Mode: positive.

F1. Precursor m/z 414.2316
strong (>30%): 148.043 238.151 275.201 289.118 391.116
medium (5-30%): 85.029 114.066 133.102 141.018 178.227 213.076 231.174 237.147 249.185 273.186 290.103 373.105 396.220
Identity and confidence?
Neutral losses: H2O to 396.220. Small ions: 141.018 C6H5O4+, 133.102 C10H13+, 114.066 C4H8N3O+, 85.029 C4H5O2+. Energy setting: 25.

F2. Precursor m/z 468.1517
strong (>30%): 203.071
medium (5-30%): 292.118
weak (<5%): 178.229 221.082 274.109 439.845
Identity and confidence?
No annotation. Energy setting: 25.

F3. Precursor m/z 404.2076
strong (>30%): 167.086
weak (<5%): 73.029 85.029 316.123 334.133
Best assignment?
Ranked ion formulas (unconfirmed): C22H30NO6+, score 0.84. Assuming C22H30NO6+: assigned ions: 167.086 C13H11+, 73.029 C3H5O2+. Energy setting: 40.

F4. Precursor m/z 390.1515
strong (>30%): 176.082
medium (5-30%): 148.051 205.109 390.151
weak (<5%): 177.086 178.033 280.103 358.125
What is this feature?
Ion formula probably C19H23ClN5O2+. What was isolated is the M+2 isotope of that ion. Estimated probability 0.59. Energy setting: 30.

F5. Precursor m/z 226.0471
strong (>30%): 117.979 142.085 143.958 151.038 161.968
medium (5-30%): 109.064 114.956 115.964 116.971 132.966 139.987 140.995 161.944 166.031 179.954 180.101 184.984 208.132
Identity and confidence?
Reads as inorganic or metal-containing ion. Estimated probability 0.80. Energy setting: 10.

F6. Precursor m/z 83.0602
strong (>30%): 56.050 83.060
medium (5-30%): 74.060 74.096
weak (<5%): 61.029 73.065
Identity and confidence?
Tentatively Fomepizole, Cc1cn[nH]c1 (C4H6N2, [M+H]+). Likely class: Azoles. Estimated probability 0.60. Energy setting: 20.
Peak assignments: 83.060: C4H7N2+ precursor | 56.050: C3H6N+ (HCN lost)
Candidates for C4H6N2 [M+H]+, with the chance of each: Fomepizole, Cc1cn[nH]c1 (60%) | 4-methylimidazole, Cc1cnc[nH]1 (6%) | something else (34%)

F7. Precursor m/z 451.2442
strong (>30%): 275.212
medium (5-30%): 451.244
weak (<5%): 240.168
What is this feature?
Ion formula probably C23H35N2O7+. This scan alone may not settle the call. Estimated probability 0.88. Energy setting: 20.
Peak assignments: 451.244: C23H35N2O7+ precursor | 275.212: C17H27N2O+ (C6H8O6 lost)
Candidates for C23H31NO7 [M+NH4]+, with the chance of each: mycophenolate mofetil, COc1c(C)c2c(c(O)c1CC=C(C)CCC(=O)OCCN1CCOCC1)C(=O)OC2 (21%) | something else (79%)

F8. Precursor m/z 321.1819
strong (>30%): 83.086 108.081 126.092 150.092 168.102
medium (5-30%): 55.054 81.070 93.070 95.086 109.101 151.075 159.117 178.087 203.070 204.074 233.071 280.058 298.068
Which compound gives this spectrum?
Ranked ion formulas (unconfirmed): C17H25N2O4+, score 0.75. Top candidate: [M+H]+ of C17H24N2O4. Assuming C17H25N2O4+: fragments: 203.070 C12H11O3+, 178.087 C10H12NO2+, 168.102 C9H14NO2+, 159.117 C12H15+, 151.075 C9H11O2+, 150.092 C9H12NO+, 126.092 C7H12NO+, 109.101 C8H13+, 108.081 C7H10N+, 95.086 C7H11+, 93.070 C7H9+, 83.086 C6H11+, 81.070 C6H9+, 55.054 C4H7+. Energy setting: 30.

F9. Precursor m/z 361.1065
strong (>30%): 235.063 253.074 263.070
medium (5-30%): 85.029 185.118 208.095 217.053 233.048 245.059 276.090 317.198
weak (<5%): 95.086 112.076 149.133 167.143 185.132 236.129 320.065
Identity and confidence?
Ranked ion formulas (unconfirmed): C17H18ClN4O3+, score 0.21; C14H21N2O7S+, score 0.20. Small ions: 85.029 C4H5O2+. Energy setting: 25.

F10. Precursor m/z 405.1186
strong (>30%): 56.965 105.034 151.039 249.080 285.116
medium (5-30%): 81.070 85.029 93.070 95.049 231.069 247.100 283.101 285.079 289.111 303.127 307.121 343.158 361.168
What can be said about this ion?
Ion formula C20H21O9+; adduct and structure open. This scan alone may not settle the call. Some main peaks are unassigned, so the spectrum may be mixed. Energy setting: 60.

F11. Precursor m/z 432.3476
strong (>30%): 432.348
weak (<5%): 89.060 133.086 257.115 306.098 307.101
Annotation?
Ion formula probably C27H46NO3+. Energy setting: 25.

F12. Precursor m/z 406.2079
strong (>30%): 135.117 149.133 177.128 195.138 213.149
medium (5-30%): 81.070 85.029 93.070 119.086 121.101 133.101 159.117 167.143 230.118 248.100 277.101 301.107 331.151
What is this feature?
Ion C18H32NO9+, likely [M+NH4]+ of C18H28O9; structure open. Estimated probability 0.77. Energy setting: 30.
Peak assignments: 213.149: C12H21O3+ (C6H11NO6 lost) | 195.138: C12H19O2+ | 177.128: C12H17O+ | 167.143: C11H19O+ | 159.117: C12H15+ | 149.133: C11H17+ | 135.117: C10H15+ | 133.101: C10H13+ | 121.101: C9H13+ | 119.086: C9H11+ | 93.070: C7H9+ | 85.029: C4H5O2+ | 81.070: C6H9+

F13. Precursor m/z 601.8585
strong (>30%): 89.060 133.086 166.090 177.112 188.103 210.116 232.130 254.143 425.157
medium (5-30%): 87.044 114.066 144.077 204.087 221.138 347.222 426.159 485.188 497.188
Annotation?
Small ions: 144.077 C5H10N3O2+, 133.086 C6H13O3+, 114.066 C4H8N3O+, 89.060 C4H9O2+, 87.044 C4H7O2+. Energy setting: 20.

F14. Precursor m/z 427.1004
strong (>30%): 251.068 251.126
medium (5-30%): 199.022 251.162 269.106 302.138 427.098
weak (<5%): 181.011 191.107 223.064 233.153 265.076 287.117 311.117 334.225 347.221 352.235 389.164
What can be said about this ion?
Ion formula C20H20NaO9+; adduct and structure open. This ion alone may not settle the call. Energy setting: 25.

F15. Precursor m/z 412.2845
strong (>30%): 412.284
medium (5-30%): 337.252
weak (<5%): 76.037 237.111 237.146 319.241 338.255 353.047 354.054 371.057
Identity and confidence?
Ion formula probably C26H38NO3+. Energy setting: 10.

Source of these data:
Species named by the depositors: Homo sapiens
Project: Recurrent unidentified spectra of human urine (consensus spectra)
